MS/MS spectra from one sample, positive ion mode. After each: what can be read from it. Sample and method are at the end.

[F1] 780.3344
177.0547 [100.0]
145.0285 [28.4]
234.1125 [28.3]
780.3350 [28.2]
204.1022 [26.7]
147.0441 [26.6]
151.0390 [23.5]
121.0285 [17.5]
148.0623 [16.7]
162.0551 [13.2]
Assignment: Tentative composition C40H50N3O13+. Eluted at 2.6 min.
Fragment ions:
  m/z 121.0285 C7H5O2+
  m/z 145.0285 C9H5O2+
  m/z 147.0441 C9H7O2+
  m/z 148.0623 C8H8N2O+•
  m/z 151.0390 C8H7O3+
  m/z 162.0551 C9H8NO2+
  m/z 177.0547 C10H9O3+
  m/z 204.1022 C12H14NO2+
  m/z 234.1125 C13H16NO3+
  m/z 780.3350 precursor

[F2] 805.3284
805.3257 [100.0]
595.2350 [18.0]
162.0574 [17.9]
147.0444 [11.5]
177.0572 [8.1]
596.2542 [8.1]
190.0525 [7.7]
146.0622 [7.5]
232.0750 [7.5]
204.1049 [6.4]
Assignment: No formula scored well. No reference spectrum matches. Eluted at 2.6 min.

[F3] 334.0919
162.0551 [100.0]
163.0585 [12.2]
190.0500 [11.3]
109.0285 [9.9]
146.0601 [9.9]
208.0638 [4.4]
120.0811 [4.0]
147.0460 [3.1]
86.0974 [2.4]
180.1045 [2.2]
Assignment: Tentative composition C16H16NO7+. Eluted at 2.6 min.
Fragment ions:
  m/z 109.0285 C6H5O2+
  m/z 120.0811 C8H10N+
  m/z 146.0601 C9H8NO+
  m/z 162.0551 C9H8NO2+
  m/z 190.0500 C10H8NO3+

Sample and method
Organism: Zea mays
MS platform: Q-Exactive
Preparation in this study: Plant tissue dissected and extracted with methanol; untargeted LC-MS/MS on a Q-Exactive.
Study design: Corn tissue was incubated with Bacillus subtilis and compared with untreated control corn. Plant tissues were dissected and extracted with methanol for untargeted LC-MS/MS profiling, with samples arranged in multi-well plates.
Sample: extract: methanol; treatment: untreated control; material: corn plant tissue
Data set: Corn-Bacillus Interaction V
